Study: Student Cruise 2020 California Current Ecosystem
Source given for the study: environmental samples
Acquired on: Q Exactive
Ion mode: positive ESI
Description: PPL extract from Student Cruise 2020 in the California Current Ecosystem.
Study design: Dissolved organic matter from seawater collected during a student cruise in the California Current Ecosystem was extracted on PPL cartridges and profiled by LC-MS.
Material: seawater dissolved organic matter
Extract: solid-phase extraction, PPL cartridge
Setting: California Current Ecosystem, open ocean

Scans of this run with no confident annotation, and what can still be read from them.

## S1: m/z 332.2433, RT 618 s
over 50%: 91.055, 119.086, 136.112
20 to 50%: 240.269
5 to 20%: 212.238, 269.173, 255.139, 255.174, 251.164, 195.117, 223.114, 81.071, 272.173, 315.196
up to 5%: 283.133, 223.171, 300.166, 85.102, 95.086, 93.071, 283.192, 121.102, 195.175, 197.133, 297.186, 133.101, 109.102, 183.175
The ion is C17H34NO5+. A better scan would help confirm this.

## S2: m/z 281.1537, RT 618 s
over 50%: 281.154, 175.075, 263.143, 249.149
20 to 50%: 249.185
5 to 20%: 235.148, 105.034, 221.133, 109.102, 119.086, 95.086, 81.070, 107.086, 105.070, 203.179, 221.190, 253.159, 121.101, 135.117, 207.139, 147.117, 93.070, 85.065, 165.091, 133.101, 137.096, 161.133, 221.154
Losses from the precursor: H2O to 263.143, CO to 253.159, CH2O2 to 235.148, C2H4O2 to 221.133. Likely formula C19H20O2 ([M+H]+, ion C19H21O2+).

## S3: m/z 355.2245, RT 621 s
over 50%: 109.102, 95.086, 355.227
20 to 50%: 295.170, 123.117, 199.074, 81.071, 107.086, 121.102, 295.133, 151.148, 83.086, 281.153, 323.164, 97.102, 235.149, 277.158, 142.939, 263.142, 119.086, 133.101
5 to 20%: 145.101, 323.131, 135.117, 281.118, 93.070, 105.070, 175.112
Ion formula probably C21H32NaO3+.

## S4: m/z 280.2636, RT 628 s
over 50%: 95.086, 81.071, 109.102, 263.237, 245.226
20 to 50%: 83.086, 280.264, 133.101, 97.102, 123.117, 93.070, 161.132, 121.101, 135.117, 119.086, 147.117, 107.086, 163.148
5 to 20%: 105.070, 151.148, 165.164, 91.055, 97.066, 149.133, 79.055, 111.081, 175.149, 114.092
Losses from the precursor: NH3 to 263.237, H2O + NH3 to 245.226. Assigned ions: 263.237 C18H31O+, 109.102 C8H13+, 95.086 C7H11+, 81.071 C6H9+. Likely the lipid FA 18:2 amide (C18H33NO, [M+H]+).

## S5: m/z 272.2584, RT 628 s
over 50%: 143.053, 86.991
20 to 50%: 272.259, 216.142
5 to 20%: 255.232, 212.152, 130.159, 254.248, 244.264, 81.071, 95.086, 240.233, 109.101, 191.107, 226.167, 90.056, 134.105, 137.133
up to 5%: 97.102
Losses from the precursor: NH3 to 255.232, H2O to 254.248, CO to 244.264. The ion is C16H34NO2+.

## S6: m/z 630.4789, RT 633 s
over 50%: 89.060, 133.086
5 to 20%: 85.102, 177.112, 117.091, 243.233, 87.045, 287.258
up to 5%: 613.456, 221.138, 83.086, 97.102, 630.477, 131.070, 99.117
Fragment formulas: 133.086 C6H13O3+, 89.060 C4H9O2+. [M+NH4]+ of C31H64O11; a weak lead is CCCCCCCCCCCOCCOCCOCCOCCOCCOCCOCCOCCOCCOCCO or something close to it.
Possible structures for C31H64O11 [M+NH4]+ (probability): 58% CCCCCCCCCCCOCCOCCOCCOCCOCCOCCOCCOCCOCCOCCO; 42% not listed

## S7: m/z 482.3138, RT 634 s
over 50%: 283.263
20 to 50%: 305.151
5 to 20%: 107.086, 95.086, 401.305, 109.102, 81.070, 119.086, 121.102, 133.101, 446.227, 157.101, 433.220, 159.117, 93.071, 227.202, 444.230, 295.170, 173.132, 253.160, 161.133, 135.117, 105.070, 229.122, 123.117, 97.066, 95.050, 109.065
Fragments with one fitting formula: 157.101 C12H13+, 133.101 C10H13+, 121.102 C9H13+, 119.086 C9H11+, 109.102 C8H13+, 107.086 C8H11+, 95.086 C7H11+, 81.070 C6H9+. No confident formula. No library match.

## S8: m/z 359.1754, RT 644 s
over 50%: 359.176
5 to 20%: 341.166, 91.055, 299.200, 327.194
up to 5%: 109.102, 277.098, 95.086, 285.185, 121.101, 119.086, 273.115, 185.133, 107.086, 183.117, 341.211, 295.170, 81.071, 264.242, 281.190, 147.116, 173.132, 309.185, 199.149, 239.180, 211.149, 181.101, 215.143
Losses from the precursor: H2O to 341.166. Fragments with one fitting formula: 121.101 C9H13+, 119.086 C9H11+, 109.102 C8H13+, 107.086 C8H11+, 95.086 C7H11+, 91.055 C7H7+, 81.071 C6H9+. Commonly read as 91.055 (benzyl or tropylium), though other structures fit. No confident formula. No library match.

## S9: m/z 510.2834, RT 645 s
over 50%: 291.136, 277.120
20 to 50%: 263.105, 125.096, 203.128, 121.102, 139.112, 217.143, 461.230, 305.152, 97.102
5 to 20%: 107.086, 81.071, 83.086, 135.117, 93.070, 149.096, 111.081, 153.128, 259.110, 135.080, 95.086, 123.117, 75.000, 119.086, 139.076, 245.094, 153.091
Fragments with one fitting formula: 135.117 C10H15+, 125.096 C8H13O+, 121.102 C9H13+, 107.086 C8H11+, 97.102 C7H13+, 93.070 C7H9+, 83.086 C6H11+, 81.071 C6H9+. Formula candidates: C23H45NO9P+ 0.29. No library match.

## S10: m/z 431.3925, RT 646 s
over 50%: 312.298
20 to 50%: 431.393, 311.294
Ion formula probably C25H52NO4+. The selected precursor is its M+1 isotope peak.

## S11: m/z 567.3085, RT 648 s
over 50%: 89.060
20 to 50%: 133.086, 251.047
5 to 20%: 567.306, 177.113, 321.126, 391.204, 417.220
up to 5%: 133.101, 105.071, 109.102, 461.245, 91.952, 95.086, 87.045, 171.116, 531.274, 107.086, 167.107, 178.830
Fragments with one fitting formula: 133.086 C6H13O3+, 89.060 C4H9O2+. Commonly read as 133.086 (polyethylene glycol unit), 89.060 (polyethylene glycol unit), though other structures fit. No confident formula. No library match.

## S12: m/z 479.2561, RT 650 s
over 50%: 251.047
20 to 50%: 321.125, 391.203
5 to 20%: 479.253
Formula candidates: C26H40O6P+ 0.27. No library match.

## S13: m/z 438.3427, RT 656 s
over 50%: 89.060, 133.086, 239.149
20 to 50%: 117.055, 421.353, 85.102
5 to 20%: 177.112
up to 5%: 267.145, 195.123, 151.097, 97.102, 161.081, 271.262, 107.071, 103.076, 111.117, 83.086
Ion formula probably C22H48NO7+.

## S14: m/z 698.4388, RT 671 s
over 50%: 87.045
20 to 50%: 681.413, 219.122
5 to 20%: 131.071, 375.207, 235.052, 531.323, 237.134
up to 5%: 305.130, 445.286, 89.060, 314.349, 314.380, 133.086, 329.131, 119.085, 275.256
Fragments with one fitting formula: 131.071 C6H11O3+, 87.045 C4H7O2+. No confident formula. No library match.

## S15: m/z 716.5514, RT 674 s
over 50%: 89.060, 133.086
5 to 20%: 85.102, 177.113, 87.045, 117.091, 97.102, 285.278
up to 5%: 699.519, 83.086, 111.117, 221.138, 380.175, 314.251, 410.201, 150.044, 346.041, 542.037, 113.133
[M+NH4]+ of C36H74O12; a weak lead is CCCCCCCCCCCCCCOCCOCCOCCOCCOCCOCCOCCOCCOCCOCCOCCO or something close to it.
Possible structures for C36H74O12 [M+NH4]+ (probability): 54% CCCCCCCCCCCCCCOCCOCCOCCOCCOCCOCCOCCOCCOCCOCCOCCO; 46% not listed

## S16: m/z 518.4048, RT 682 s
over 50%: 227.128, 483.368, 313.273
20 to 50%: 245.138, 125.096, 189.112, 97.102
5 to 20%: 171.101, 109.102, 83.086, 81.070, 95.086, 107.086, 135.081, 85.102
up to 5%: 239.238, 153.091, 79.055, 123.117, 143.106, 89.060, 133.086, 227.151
Losses from the precursor: H2O + NH3 to 483.368. Fragment formulas: 483.368 C28H51O6+, 227.128 C12H19O4+. Ion formula probably C28H56NO7+.

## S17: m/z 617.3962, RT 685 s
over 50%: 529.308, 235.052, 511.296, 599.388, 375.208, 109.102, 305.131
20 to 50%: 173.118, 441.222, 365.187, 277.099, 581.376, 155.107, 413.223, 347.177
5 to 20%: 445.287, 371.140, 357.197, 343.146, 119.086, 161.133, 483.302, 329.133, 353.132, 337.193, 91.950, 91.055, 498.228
Losses from the precursor: H2O to 599.388, 2 H2O to 581.376. Fragments with one fitting formula: 173.118 C9H17O3+, 161.133 C12H17+, 155.107 C9H15O2+, 119.086 C9H11+, 109.102 C8H13+, 91.055 C7H7+. No confident formula. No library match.

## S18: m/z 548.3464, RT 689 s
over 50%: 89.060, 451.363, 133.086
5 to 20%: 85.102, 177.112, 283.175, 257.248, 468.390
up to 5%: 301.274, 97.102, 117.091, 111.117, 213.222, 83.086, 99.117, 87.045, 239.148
[M+NH4]+ of C24H50O10S; a weak lead is CCCCCCCCCCCCOCCOCCOCCOCCOCCOCCOS(=O)(=O)O or something close to it.
Possible structures for C24H50O10S [M+NH4]+ (probability): 70% CCCCCCCCCCCCOCCOCCOCCOCCOCCOCCOS(=O)(=O)O; 30% not listed

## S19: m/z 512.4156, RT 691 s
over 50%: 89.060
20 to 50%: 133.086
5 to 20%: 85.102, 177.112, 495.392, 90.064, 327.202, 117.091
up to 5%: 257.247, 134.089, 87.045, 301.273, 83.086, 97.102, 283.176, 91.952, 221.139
[M+NH4]+ of C26H54O8; a weak lead is Dodecylheptaglycol, CCCCCCCCCCCCOCCOCCOCCOCCOCCOCCOCCO or something close to it. Class: Organooxygen compounds.
Possible structures for C26H54O8 [M+NH4]+ (probability): 70% Dodecylheptaglycol, CCCCCCCCCCCCOCCOCCOCCOCCOCCOCCOCCO; 30% not listed
